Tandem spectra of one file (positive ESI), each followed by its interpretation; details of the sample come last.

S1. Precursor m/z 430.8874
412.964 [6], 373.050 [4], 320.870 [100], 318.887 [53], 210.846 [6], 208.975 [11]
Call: Candidate ion formulas, none certain: C8H9BrNaO12S+ (67% of fragment height). Top candidate: [M+Na]+ of C8H9BrO12S. Under C8H9BrNaO12S+: fragments: 320.870 C2H3BrNaO12+, 318.887 C7H5BrNaO6S+, 208.975 C5H5O7S+. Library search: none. Observed at 277 s.

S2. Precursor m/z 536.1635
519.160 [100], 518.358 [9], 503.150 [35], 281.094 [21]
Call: Likely siloxane background ion. A better scan would help confirm this. Estimated probability 0.93. Observed at 301 s.

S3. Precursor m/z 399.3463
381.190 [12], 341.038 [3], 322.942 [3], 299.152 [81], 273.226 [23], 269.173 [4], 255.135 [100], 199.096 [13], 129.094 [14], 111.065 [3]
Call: Composition C24H47O4+; not identified further. A better scan would help confirm this. Much of the strong signal is not assigned to this ion. Observed at 304 s.

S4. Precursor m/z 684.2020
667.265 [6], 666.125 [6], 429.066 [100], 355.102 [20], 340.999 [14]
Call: Likely siloxane background ion. A better scan would help confirm this. Estimated probability 0.93. Observed at 293 s.

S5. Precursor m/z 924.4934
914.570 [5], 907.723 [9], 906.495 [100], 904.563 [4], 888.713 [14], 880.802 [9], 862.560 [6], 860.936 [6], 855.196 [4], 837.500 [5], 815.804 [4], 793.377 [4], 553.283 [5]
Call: Tentative composition C47H74NO17+. A better scan would help confirm this. Observed at 281 s.

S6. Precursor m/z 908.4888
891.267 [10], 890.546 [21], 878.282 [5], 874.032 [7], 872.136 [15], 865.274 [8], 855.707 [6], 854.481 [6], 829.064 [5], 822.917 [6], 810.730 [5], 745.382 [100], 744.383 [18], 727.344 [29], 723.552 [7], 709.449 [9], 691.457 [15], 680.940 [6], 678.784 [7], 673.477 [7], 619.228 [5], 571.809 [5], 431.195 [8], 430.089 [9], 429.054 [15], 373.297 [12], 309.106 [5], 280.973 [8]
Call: [M+H-H2O]+ of C47H73NO17; a weak lead is Amphotericin B, CC1C=CC=CC=CC=CC=CC=CC=CC(OC2OC(C)C(O)C(N)C2O)CC2OC(O)(CC(O)CC(O)C(O)CCC(O)CC(O)CC(=O)OC(C)C(C)C1O)CC(O)C2C(=O)O or something close to it. The selected precursor is its M+2 isotope peak. Estimated probability 0.65. Observed at 287 s.

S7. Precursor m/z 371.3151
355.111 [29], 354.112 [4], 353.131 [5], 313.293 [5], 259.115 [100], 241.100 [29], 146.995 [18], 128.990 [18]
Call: Composition C22H43O4+; not identified further. A better scan would help confirm this. Much of the strong signal is not assigned to this ion. Observed at 276 s.

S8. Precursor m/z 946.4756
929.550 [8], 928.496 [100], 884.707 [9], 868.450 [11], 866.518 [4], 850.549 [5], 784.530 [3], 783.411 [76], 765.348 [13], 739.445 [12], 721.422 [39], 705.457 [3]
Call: Composition C47H73NNaO17+; not identified further. A better scan would help confirm this. Estimated probability 0.97. Observed at 285 s.
Peak formulas, by exact mass: 721.422: C32H65O17+; 868.450: C47H66NO14+ loss of H7NaO3

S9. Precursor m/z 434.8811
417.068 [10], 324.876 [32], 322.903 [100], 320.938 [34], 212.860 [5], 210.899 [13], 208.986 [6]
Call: Likely inorganic or metal-containing ion. Estimated probability 0.80. Observed at 296 s.

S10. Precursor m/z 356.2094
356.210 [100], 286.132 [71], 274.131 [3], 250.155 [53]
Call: Candidate ion formulas, none certain: C17H31N3O3P+ (79% of fragment height). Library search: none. Observed at 288 s.

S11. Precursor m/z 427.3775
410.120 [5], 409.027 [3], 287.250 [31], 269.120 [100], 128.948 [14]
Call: Composition C26H51O4+; not identified further. A better scan would help confirm this. Much of the strong signal is not assigned to this ion. Observed at 279 s.

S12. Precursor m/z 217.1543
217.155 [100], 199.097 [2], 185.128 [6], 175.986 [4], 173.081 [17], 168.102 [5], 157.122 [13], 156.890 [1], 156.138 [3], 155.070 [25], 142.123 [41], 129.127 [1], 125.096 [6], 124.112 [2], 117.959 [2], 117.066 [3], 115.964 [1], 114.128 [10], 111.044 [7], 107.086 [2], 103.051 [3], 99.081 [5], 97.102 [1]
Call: Tentative composition C10H21N2O3+. Estimated probability 0.69. Observed at 282 s.
Peak formulas, by exact mass: 99.081: C6H11O+; 103.051: C3H7N2O2+; 107.086: C8H11+; 111.044: C6H7O2+; 114.128: C7H16N+; 117.066: C4H9N2O2+; 124.112: C8H14N+ loss of C2H7NO3; 125.096: C8H13O+ loss of C2H8N2O2; 142.123: C8H16NO+ loss of C2H5NO2; 156.138: C9H18NO+ loss of CH3NO2; 157.122: C9H17O2+ loss of CH4N2O; 168.102: C9H14NO2+ loss of CH7NO; 185.128: C9H17N2O2+ loss of CH4O; 217.155: C10H21N2O3+ (precursor)

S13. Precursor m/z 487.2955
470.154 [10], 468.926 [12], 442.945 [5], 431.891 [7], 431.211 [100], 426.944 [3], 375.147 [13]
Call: Composition C29H44O4P+; not identified further. A better scan would help confirm this. Much of the strong signal is not assigned to this ion. Observed at 305 s.

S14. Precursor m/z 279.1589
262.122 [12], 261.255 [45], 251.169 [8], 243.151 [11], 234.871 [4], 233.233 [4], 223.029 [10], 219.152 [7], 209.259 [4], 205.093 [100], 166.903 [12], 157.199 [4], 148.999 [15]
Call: Composition C16H23O4+; not identified further. A better scan would help confirm this. Much of the strong signal is not assigned to this ion. Observed at 282 s.

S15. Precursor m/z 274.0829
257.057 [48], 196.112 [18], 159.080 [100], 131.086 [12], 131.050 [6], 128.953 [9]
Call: Tentative composition C11H17NO5P+. Estimated probability 0.50. Observed at 306 s.
Peak formulas, by exact mass: 131.050: C9H7O+; 131.086: C10H11+; 257.057: C11H14O5P+ loss of NH3

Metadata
Source: Homo sapiens
Mass spectrometer: LTQ Orbitrap Velos
Run details: material: cultured lung cells, lipid extract; strain: Calu-3; treatment: mock infection; method: lipidomics LC-MS/MS, positive mode, C18 column, LTQ Orbitrap Velos; time: 24 h; extract: MPLEx chloroform/methanol, organic phase (lipids)
Project: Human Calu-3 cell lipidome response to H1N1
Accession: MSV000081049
